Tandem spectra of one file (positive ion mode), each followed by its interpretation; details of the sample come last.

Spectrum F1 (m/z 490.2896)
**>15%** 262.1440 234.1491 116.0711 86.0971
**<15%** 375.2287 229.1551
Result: Likely formula C26H39N3O6 ([M+H]+, ion C26H40N3O6+). Class: Carboxylic acids and derivatives. Retention time: 398 s.
Assigned peaks: 86.0971: C5H12N+; 116.0711: C5H10NO2+; 229.1551: C11H21N2O3+; 234.1491: C14H20NO2+; 262.1440: C15H20NO3+

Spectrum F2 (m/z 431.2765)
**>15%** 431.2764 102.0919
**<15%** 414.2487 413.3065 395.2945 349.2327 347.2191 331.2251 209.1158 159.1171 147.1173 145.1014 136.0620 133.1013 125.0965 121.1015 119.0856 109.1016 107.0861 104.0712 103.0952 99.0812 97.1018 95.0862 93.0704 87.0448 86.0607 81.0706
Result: Likely formula C24H40O5 ([M+Na]+, ion C24H40NaO5+). Class: Steroids and steroid derivatives. This scan alone may not settle the call. Retention time: 399 s.
Assigned peaks: 81.0706: C6H9+; 87.0448: C4H7O2+; 93.0704: C7H9+; 95.0862: C7H11+; 97.1018: C7H13+; 99.0812: C6H11O+; 107.0861: C8H11+; 109.1016: C8H13+; 119.0856: C9H11+; 121.1015: C9H13+; 125.0965: C8H13O+; 133.1013: C10H13+; 145.1014: C11H13+; 147.1173: C11H15+; 159.1171: C12H15+; 209.1158: C10H18NaO3+; 331.2251: C19H32NaO3+ (loss of C5H8O2); 347.2191: C19H32NaO4+ (loss of C5H8O); 431.2764: precursor
Chance of each structure for C24H40O5 [M+Na]+: 0.18 cholic acid, CC(CCC(=O)O)C1CCC2C3C(O)CC4CC(O)CCC4(C)C3CC(O)C12C; 0.04 CC(C(=O)OCCO)C1CCC2C3C(O)CC4CC(O)CCC4(C)C3CCC12C; 0.03 3alpha,11beta,12beta-Trihydroxy-5beta-cholan-24-oic Acid, CC(CCC(=O)O)C1CCC2C3CCC4CC(O)CCC4(C)C3C(O)C(O)C12C; 0.03 6a,12a-Dihydroxylithocholic acid, CC(CCC(=O)O)C1CCC2C3CC(O)C4CC(O)CCC4(C)C3CC(O)C12C; 0.03 1,3,12-Trihydroxycholan-24-oic acid, CC(CCC(=O)O)C1CCC2C3CCC4CC(O)CC(O)C4(C)C3CC(O)C12C; 0.69 not listed

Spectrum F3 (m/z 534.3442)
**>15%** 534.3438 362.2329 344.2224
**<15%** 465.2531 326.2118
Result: Ranked ion formulas (unconfirmed): C30H48NO7+, score 0.41. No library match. Retention time: 399 s.

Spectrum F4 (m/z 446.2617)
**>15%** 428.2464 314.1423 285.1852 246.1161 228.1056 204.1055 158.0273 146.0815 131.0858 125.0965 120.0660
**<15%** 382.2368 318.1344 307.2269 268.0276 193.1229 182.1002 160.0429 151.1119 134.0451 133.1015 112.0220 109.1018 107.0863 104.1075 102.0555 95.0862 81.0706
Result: By mass alone: 151.1119 C10H15O+, 146.0815 C6H12NO3+, 133.1015 C10H13+, 131.0858 C10H11+, 125.0965 C8H13O+, 120.0660 C4H10NO3+, 109.1018 C8H13+, 107.0863 C8H11+, 104.1075 C5H14NO+, 102.0555 C4H8NO2+, 95.0862 C7H11+, 81.0706 C6H9+. Formula: undetermined. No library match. Retention time: 401 s.

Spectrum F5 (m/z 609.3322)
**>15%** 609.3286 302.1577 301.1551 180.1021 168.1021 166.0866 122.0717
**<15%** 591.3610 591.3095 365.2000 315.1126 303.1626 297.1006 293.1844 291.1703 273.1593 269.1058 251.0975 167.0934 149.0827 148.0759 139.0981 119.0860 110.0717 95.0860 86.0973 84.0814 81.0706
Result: By mass alone: 167.0934 C7H11N4O+, 149.0827 C7H9N4+, 139.0981 C6H11N4+, 122.0717 C6H8N3+, 119.0860 C9H11+, 110.0717 C5H8N3+, 95.0860 C7H11+, 86.0973 C5H12N+, 84.0814 C5H10N+, 81.0706 C6H9+. Formula: undetermined. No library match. Retention time: 401 s.

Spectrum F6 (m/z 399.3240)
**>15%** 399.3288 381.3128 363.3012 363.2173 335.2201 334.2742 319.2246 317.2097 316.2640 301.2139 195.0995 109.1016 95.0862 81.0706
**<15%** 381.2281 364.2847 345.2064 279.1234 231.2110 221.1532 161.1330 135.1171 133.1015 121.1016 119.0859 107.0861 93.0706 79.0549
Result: Likely formula C22H42N2O4 ([M+H]+, ion C22H43N2O4+). Retention time: 402 s.
Assigned peaks: 79.0549: C6H7+; 81.0706: C6H9+; 93.0706: C7H9+; 95.0862: C7H11+; 107.0861: C8H11+; 109.1016: C8H13+; 119.0859: C9H11+; 121.1016: C9H13+; 133.1015: C10H13+; 135.1171: C10H15+; 161.1330: C12H17+; 301.2139: C15H29N2O4+ (loss of C7H14); 316.2640: C21H34NO+ (loss of CH9NO3); 334.2742: C21H36NO2+ (loss of CH7NO2); 363.3012: C22H39N2O2+ (loss of 2 H2O); 364.2847: C22H38NO3+ (loss of H2O + NH3); 381.3128: C22H41N2O3+ (loss of H2O)

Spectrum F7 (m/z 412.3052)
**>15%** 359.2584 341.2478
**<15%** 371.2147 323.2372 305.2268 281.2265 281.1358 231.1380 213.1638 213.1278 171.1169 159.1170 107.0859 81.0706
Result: [M+NH4]+ of C23H38O5; best candidate, uncertain: Norcholic acid, CC(CC(=O)O)C1CCC2C3C(O)CC4CC(O)CCC4(C)C3CC(O)C12C. Class: Steroids and steroid derivatives. Retention time: 405 s.
Assigned peaks: 159.1170: C12H15+; 171.1169: C13H15+; 213.1278: C15H17O+ (loss of C8H25NO4); 213.1638: C16H21+ (loss of C7H21NO5); 281.2265: C21H29+ (loss of C2H13NO5); 323.2372: C23H31O+ (loss of H11NO4); 341.2478: C23H33O2+ (loss of H9NO3); 359.2584: C23H35O3+ (loss of 2 H2O + NH3)
Chance of each structure for C23H38O5 [M+NH4]+: 0.53 Norcholic acid, CC(CC(=O)O)C1CCC2C3C(O)CC4CC(O)CCC4(C)C3CC(O)C12C; 0.08 CC(CCC(=O)O)C1CCC2C1C(O)CC1C2C(O)CC2CC(O)CCC21C; 0.05 CC(CCC(=O)O)C1CCC2C3C(O)CC4CC(O)CCC4C3CC(O)C12C; 0.04 Noravicholic acid, CC(CC(=O)O)C1C(O)CC2C3C(O)CC4CC(O)CCC4(C)C3CCC21C; 0.04 CC(CCC(=O)O)C1C(O)CC2C1CCC1C2C(O)CC2CC(O)CCC21C; 0.26 not listed

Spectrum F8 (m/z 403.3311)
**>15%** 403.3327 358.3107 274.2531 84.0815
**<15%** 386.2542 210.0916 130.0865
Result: Precursor loses CH3NO to 358.3107. By mass alone: 130.0865 C6H12NO2+, 84.0815 C5H10N+. Commonly read as 84.0815 (lysine or pipecolate immonium), though other structures fit. Ranked ion formulas (unconfirmed): C25H43N2O2+, score 0.28. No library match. Retention time: 406 s.

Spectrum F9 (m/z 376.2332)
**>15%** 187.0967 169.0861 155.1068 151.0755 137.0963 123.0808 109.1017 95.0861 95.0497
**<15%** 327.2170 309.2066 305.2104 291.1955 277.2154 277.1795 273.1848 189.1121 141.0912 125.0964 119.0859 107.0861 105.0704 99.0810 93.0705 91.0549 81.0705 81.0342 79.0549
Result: Ranked ion formulas (unconfirmed): C18H34NO7+, score 0.85. Assuming C18H34NO7+: fragment formulas: 277.1795 C17H25O3+, 189.1121 C9H17O4+, 187.0967 C9H15O4+, 169.0861 C9H13O3+, 155.1068 C9H15O2+, 151.0755 C9H11O2+, 141.0912 C8H13O2+, 137.0963 C9H13O+, 125.0964 C8H13O+, 123.0808 C8H11O+, 119.0859 C9H11+, 109.1017 C8H13+, 107.0861 C8H11+, 105.0704 C8H9+, 99.0810 C6H11O+, 95.0861 C7H11+, 95.0497 C6H7O+, 93.0705 C7H9+, 91.0549 C7H7+, 81.0705 C6H9+, 81.0342 C5H5O+, 79.0549 C6H7+. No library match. Retention time: 408 s.

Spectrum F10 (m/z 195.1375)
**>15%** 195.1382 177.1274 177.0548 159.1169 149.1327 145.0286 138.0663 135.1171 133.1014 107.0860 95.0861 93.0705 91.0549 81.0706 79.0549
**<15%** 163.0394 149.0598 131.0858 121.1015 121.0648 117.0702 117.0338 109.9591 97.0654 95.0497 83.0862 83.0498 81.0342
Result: Ion formula C12H19O2+; adduct and structure open. Retention time: 408 s.
Assigned peaks: 79.0549: C6H7+ (loss of C6H12O2); 81.0342: C5H5O+ (loss of C7H14O); 81.0706: C6H9+ (loss of C6H10O2); 83.0498: C5H7O+ (loss of C7H12O); 83.0862: C6H11+ (loss of C6H8O2); 91.0549: C7H7+ (loss of C5H12O2); 93.0705: C7H9+ (loss of C5H10O2); 95.0497: C6H7O+ (loss of C6H12O); 95.0861: C7H11+ (loss of C5H8O2); 97.0654: C6H9O+ (loss of C6H10O); 107.0860: C8H11+ (loss of C4H8O2); 117.0702: C9H9+ (loss of C3H10O2); 121.0648: C8H9O+ (loss of C4H10O); 121.1015: C9H13+ (loss of C3H6O2); 131.0858: C10H11+ (loss of C2H8O2); 133.1014: C10H13+ (loss of C2H6O2); 135.1171: C10H15+ (loss of C2H4O2); 149.1327: C11H17+ (loss of CH2O2); 159.1169: C12H15+ (loss of 2 H2O); 177.1274: C12H17O+ (loss of H2O); 195.1382: precursor

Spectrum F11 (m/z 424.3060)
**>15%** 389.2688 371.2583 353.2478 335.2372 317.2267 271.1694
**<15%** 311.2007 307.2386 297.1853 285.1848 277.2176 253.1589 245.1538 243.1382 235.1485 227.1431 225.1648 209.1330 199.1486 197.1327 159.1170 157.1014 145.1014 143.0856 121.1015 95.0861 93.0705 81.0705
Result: [M+NH4]+ of C24H38O5; best candidate, uncertain: 7-Ketodeoxycholic acid, CC(CCC(=O)O)C1CCC2C3C(=O)CC4CC(O)CCC4(C)C3CC(O)C12C. Class: Steroids and steroid derivatives. Retention time: 408 s.
Assigned peaks: 81.0705: C6H9+; 93.0705: C7H9+; 95.0861: C7H11+; 143.0856: C11H11+; 145.1014: C11H13+; 157.1014: C12H13+; 199.1486: C15H19+; 209.1330: C16H17+; 225.1648: C17H21+ (loss of C7H21NO5); 227.1431: C16H19O+ (loss of C8H23NO4); 311.2007: C21H27O2+ (loss of C3H15NO3); 335.2372: C24H31O+ (loss of H11NO4); 353.2478: C24H33O2+ (loss of H9NO3); 371.2583: C24H35O3+ (loss of 2 H2O + NH3); 389.2688: C24H37O4+ (loss of H2O + NH3)
Chance of each structure for C24H38O5 [M+NH4]+: 0.66 7-Ketodeoxycholic acid, CC(CCC(=O)O)C1CCC2C3C(=O)CC4CC(O)CCC4(C)C3CC(O)C12C; 0.34 not listed

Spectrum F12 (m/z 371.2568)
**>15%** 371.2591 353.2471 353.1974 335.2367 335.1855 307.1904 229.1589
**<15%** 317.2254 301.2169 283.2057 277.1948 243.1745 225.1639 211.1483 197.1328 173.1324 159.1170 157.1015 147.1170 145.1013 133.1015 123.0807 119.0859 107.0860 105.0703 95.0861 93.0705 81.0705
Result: [M+H-2H2O]+ of C24H38O5; probably 3-Dehydrocholic acid, CC(CCC(=O)O)C1CCC2C3C(O)CC4CC(=O)CCC4(C)C3CC(O)C12C or a near isomer. Class: Steroids and steroid derivatives. Retention time: 410 s.
Assigned peaks: 81.0705: C6H9+; 93.0705: C7H9+; 95.0861: C7H11+; 105.0703: C8H9+; 107.0860: C8H11+; 119.0859: C9H11+; 123.0807: C8H11O+; 133.1015: C10H13+; 145.1013: C11H13+; 147.1170: C11H15+; 157.1015: C12H13+; 159.1170: C12H15+; 173.1324: C13H17+ (loss of C11H18O3); 197.1328: C15H17+ (loss of C9H18O3); 211.1483: C16H19+ (loss of C8H16O3); 225.1639: C17H21+ (loss of C7H14O3); 229.1589: C16H21O+ (loss of C8H14O2); 243.1745: C17H23O+ (loss of C7H12O2); 277.1948: C21H25+ (loss of C3H10O3); 283.2057: C20H27O+ (loss of C4H8O2); 301.2169: C20H29O2+ (loss of C4H6O); 335.2367: C24H31O+ (loss of 2 H2O); 353.2471: C24H33O2+ (loss of H2O); 371.2591: precursor
Chance of each structure: 0.19 3-Dehydrocholic acid, CC(CCC(=O)O)C1CCC2C3C(O)CC4CC(=O)CCC4(C)C3CC(O)C12C as [M+H-2H2O]+; 0.05 3-Oxo-5beta-chola-7,11-dien-24-oic Acid, CC(CCC(=O)O)C1CCC2C3=CCC4CC(=O)CCC4(C)C3C=CC21C as [M+H]+; 0.04 CC(CCC(=O)O)C1CCC2C3CCC4CC(O)CC(=O)C4(C)C3CC(O)C12C as [M+H-2H2O]+; 0.72 not listed

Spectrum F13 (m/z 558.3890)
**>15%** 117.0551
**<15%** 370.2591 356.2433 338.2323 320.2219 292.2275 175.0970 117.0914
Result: By mass alone: 117.0914 C6H13O2+, 117.0551 C5H9O3+. Formula: undetermined. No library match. Retention time: 411 s.

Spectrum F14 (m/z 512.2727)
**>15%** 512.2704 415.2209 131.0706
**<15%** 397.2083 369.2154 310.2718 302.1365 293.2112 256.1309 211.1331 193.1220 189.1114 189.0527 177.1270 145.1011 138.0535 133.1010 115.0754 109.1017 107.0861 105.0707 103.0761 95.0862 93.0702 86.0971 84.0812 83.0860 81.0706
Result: By mass alone: 145.1011 C11H13+, 133.1010 C10H13+, 131.0706 C6H11O3+, 115.0754 C6H11O2+, 109.1017 C8H13+, 107.0861 C8H11+, 105.0707 C8H9+, 103.0761 C5H11O2+, 95.0862 C7H11+, 93.0702 C7H9+, 86.0971 C5H12N+, 84.0812 C5H10N+, 83.0860 C6H11+, 81.0706 C6H9+. Formula: undetermined. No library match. Retention time: 411 s.

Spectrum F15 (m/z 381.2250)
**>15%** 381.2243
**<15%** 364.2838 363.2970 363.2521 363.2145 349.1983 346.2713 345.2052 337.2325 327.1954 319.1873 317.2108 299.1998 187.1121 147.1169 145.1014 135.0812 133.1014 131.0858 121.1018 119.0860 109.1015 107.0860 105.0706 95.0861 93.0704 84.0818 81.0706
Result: Precursor loses H2O to 363.2145, CH4O to 349.1983, 2 H2O to 345.2052. By mass alone: 147.1169 C11H15+, 145.1014 C11H13+, 135.0812 C9H11O+, 133.1014 C10H13+, 131.0858 C10H11+, 121.1018 C9H13+, 119.0860 C9H11+, 109.1015 C8H13+, 107.0860 C8H11+, 105.0706 C8H9+, 95.0861 C7H11+, 93.0704 C7H9+, 81.0706 C6H9+. Formula: undetermined. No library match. Retention time: 412 s.

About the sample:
Species: Mus musculus
Mass spectrometer: Q Exactive
Preparation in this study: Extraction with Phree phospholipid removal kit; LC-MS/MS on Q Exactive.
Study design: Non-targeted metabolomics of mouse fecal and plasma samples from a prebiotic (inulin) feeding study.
This injection: extract: Phree phospholipid removal kit; treatment: inulin prebiotic; material: feces
Project: Plasma and Fecal Samples
Keywords: metabolomics, plasma
Repository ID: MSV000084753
